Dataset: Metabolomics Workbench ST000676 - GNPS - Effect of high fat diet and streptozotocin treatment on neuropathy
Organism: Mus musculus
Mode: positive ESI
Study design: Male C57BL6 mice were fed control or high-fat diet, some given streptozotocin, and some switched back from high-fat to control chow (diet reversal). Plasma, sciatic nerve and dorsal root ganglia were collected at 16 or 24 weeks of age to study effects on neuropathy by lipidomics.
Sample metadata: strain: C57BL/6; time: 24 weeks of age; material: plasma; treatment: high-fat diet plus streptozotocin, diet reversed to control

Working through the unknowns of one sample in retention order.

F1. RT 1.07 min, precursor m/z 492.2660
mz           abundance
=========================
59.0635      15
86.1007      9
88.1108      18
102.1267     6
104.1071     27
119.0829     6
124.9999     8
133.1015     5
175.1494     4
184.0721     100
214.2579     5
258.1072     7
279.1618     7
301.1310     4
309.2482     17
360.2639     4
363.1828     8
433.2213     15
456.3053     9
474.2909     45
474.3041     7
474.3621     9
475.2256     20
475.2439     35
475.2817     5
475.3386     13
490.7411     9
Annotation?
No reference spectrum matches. No confident formula. Fragments with one fitting formula: 104.1071 C5H14NO+, 102.1267 C6H16N+, 88.1108 C5H14N+. Possible markers: 104.1071 (choline).

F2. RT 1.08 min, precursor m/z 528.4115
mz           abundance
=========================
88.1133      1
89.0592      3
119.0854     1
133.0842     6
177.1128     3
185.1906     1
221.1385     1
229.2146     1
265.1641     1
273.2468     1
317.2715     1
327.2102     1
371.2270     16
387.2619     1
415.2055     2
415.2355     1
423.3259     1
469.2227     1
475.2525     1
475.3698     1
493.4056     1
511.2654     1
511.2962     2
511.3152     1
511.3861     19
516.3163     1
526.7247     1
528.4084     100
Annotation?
[M+NH4]+ of C26H54O9; a weak lead is CCCCCCCCCCOCCOCCOCCOCCOCCOCCOCCOCCO or something close to it. Class: Organooxygen compounds.
Peak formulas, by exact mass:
89.0592: C4H9O2+
119.0854: C9H11+
177.1128: C8H17O4+
221.1385: C10H21O5+
229.2146: C14H29O2+
265.1641: C12H25O6+
371.2270: C16H35O9+ loss of C10H23N
511.3861: C26H55O9+ loss of NH3
528.4084: C26H58NO9+ (precursor)
Possible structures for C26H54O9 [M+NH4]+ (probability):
CCCCCCCCCCOCCOCCOCCOCCOCCOCCOCCOCCO (0.55)
CC(C)CCCCCCCOCCOCCOCCOCCOCCOCCOCCOCCO (0.04)
CCCCCC(CCC)COCCOCCOCCOCCOCCOCCOCCOCCO (0.04)
something else (0.37)

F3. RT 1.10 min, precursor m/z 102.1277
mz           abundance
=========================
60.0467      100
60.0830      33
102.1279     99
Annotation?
Ion formula probably C6H16N+.

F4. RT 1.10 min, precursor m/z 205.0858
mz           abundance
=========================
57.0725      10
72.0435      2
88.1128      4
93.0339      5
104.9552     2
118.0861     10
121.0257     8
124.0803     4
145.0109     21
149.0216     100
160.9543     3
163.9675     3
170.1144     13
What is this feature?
The ion is C12H13O3+. This scan alone may not settle the call. Much of the strong signal is not assigned to this ion.

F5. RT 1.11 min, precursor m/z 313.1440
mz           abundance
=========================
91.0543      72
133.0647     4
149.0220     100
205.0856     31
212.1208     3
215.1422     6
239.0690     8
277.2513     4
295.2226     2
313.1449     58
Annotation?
Likely Benzyl butyl phthalate, CCCCOC(=O)c1ccccc1C(=O)OCc1ccccc1 or a close isomer (C19H20O4, [M+H]+). Class: Benzene and substituted derivatives.
Peak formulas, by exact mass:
91.0543: C7H7+
149.0220: C8H5O3+ loss of C11H16O
205.0856: C12H13O3+ loss of C7H8O
215.1422: C15H19O+ loss of C4H2O3
239.0690: C15H11O3+ loss of C4H10O
313.1449: C19H21O4+ (precursor)
Possible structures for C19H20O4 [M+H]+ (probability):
Benzyl butyl phthalate, CCCCOC(=O)c1ccccc1C(=O)OCc1ccccc1 (0.44)
something else (0.56)

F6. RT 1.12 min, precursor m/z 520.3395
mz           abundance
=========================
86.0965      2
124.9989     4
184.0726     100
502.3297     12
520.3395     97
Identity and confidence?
Ion C26H51NO7P+, likely [M+H]+ of C26H50NO7P; structure open. Class: Glycerophospholipids.
Peak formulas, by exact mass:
184.0726: C5H15NO4P+
502.3297: C26H49NO6P+ loss of H2O
520.3395: C26H51NO7P+ (precursor)

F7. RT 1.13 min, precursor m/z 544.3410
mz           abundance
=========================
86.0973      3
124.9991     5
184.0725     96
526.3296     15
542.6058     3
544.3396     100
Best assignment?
Tentatively the lipid LPC 20:4 (C28H50NO7P, [M+H]+).
Peak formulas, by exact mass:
124.9991: C2H6O4P+
184.0725: C5H15NO4P+
526.3296: C28H49NO6P+ loss of H2O
544.3396: C28H51NO7P+ (precursor)

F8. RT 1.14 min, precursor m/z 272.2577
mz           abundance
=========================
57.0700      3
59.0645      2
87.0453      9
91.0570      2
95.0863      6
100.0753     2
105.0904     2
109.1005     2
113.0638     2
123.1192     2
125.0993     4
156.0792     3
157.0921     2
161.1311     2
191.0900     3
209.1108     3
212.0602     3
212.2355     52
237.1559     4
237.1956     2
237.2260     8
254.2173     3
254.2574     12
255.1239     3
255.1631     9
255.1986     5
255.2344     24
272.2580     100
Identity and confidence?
Ion C16H34NO2+, likely [M+H]+ of C16H33NO2; structure open.

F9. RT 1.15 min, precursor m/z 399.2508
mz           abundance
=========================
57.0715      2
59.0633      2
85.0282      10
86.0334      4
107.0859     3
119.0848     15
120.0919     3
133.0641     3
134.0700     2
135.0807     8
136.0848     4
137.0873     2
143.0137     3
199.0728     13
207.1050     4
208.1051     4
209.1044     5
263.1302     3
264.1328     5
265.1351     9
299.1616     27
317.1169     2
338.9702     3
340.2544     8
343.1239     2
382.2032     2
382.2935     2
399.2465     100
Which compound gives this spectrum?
[M+H]+ of C18H39O7P; best candidate, uncertain: Tri(butoxyethyl)phosphate, CCCCOCCOP(=O)(OCCOCCCC)OCCOCCCC. Class: Organic phosphoric acids and derivatives. This scan alone may not settle the call.
Peak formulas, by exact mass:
85.0282: C4H5O2+
107.0859: C8H11+
119.0848: C9H11+
133.0641: C9H9O+
135.0807: C9H11O+
199.0728: C6H16O5P+
299.1616: C12H28O6P+ loss of C6H12O
399.2465: C18H40O7P+ (precursor)
Possible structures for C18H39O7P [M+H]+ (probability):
Tri(butoxyethyl)phosphate, CCCCOCCOP(=O)(OCCOCCCC)OCCOCCCC (0.60)
tris[1-(2-methylpropoxy)ethyl] phosphate, CC(C)COC(C)OP(=O)(OC(C)OCC(C)C)OC(C)OCC(C)C (0.06)
something else (0.34)

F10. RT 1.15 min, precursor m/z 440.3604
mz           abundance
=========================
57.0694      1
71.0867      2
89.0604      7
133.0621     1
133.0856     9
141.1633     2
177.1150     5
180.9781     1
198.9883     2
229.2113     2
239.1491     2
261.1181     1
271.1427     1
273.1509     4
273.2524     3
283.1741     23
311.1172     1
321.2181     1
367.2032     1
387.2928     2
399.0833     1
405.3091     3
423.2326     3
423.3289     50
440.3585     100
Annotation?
[M+NH4]+ of C22H46O7; a weak lead is CCCCCCCCCCOCCOCCOCCOCCOCCOCCO or something close to it. Class: Organooxygen compounds.
Peak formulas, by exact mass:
89.0604: C4H9O2+
133.0856: C6H13O3+
239.1491: C10H23O6+
283.1741: C12H27O7+ loss of C10H23N
423.3289: C22H47O7+ loss of NH3
440.3585: C22H50NO7+ (precursor)
Possible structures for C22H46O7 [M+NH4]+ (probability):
CCCCCCCCCCOCCOCCOCCOCCOCCOCCO (0.58)
CC(C)CCCCCCCOCCOCCOCCOCCOCCOCCO (0.05)
CCCCCC(CCC)COCCOCCOCCOCCOCCOCCO (0.03)
something else (0.34)

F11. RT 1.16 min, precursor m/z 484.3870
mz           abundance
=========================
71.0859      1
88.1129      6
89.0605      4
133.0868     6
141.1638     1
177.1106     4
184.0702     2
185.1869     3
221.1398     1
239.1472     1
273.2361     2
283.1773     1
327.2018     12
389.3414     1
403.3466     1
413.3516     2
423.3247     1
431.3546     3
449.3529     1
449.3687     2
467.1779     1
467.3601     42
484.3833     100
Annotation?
[M+NH4]+ of C24H50O8; a weak lead is CCCCCCCCCCOCCOCCOCCOCCOCCOCCOCCO or something close to it. Class: Organooxygen compounds.
Peak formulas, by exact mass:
89.0605: C4H9O2+
133.0868: C6H13O3+
177.1106: C8H17O4+
327.2018: C14H31O8+ loss of C10H23N
467.3601: C24H51O8+ loss of NH3
484.3833: C24H54NO8+ (precursor)
Possible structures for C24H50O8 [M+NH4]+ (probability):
CCCCCCCCCCOCCOCCOCCOCCOCCOCCOCCO (0.55)
CC(C)CCCCCCCOCCOCCOCCOCCOCCOCCOCCO (0.06)
something else (0.39)

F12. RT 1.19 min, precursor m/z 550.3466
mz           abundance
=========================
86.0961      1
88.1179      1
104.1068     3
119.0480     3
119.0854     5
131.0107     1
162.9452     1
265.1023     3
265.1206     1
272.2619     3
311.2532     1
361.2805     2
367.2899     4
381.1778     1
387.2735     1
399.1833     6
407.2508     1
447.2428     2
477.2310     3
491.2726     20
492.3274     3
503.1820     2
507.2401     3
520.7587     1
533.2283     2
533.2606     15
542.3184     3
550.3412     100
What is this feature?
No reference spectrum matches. No confident formula. Losses from the precursor: C3H9N to 491.2726. Fragments with one fitting formula: 119.0854 C9H11+, 104.1068 C5H14NO+.

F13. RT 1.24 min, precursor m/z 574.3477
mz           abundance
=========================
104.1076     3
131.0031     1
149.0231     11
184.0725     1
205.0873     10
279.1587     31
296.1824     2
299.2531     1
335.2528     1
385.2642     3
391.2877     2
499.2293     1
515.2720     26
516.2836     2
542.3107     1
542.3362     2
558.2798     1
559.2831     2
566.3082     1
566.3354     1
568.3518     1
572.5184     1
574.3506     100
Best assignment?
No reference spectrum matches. No confident formula. Losses from the precursor: C3H9N to 515.2720. Fragments with one fitting formula: 104.1076 C5H14NO+.

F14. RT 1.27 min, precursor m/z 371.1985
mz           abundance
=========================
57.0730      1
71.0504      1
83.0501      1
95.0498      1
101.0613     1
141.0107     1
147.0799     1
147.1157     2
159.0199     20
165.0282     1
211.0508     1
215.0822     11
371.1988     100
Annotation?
Likely metal adduct ion.

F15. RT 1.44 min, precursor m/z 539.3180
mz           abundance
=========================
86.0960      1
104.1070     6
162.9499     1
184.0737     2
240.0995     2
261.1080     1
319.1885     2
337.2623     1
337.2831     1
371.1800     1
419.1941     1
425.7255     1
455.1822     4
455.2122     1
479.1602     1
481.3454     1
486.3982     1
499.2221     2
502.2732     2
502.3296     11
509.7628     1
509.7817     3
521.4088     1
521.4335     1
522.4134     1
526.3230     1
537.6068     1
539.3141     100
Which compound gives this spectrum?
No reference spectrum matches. No confident formula. Fragments with one fitting formula: 104.1070 C5H14NO+, 86.0960 C5H12N+. Possible markers: 104.1070 (choline).

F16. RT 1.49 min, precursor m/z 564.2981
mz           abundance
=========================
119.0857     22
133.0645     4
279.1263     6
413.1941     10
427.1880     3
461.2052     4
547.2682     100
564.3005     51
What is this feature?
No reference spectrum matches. Tentative formulas, best first: C31H41F3NO5+ 0.14; C31H43NNaO7+ 0.12. Losses from the precursor: NH3 to 547.2682. Fragments with one fitting formula: 119.0857 C9H11+.

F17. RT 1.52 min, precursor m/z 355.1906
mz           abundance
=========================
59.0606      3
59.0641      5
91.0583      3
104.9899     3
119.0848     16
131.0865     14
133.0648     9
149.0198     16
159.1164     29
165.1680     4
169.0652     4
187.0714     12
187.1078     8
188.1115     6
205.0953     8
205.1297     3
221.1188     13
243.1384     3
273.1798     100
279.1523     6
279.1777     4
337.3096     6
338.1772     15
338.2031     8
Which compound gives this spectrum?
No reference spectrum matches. Tentative formulas, best first: C14H31N2O6S+ 0.15. Fragments with one fitting formula: 159.1164 C12H15+, 131.0865 C10H11+, 119.0848 C9H11+.

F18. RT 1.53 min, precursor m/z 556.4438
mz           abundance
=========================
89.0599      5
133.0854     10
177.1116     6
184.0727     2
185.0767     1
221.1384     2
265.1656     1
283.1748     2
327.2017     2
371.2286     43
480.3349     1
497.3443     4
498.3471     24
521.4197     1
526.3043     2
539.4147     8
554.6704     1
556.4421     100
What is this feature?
[M+NH4]+ of C28H58O9; a weak lead is Octaethylene glycol monododecyl ether, CCCCCCCCCCCCOCCOCCOCCOCCOCCOCCOCCOCCO or something close to it. Class: Organooxygen compounds.
Peak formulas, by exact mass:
89.0599: C4H9O2+
133.0854: C6H13O3+
177.1116: C8H17O4+
221.1384: C10H21O5+
327.2017: C14H31O8+
371.2286: C16H35O9+ loss of C12H27N
539.4147: C28H59O9+ loss of NH3
556.4421: C28H62NO9+ (precursor)
Possible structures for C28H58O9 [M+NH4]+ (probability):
Octaethylene glycol monododecyl ether, CCCCCCCCCCCCOCCOCCOCCOCCOCCOCCOCCOCCO (0.68)
something else (0.32)

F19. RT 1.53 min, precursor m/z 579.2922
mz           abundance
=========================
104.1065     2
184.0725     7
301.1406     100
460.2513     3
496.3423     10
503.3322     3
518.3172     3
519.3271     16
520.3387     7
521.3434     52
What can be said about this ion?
Ion formula probably C32H44NaO8+. This scan alone may not settle the call.
Peak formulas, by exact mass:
301.1406: C16H22NaO4+
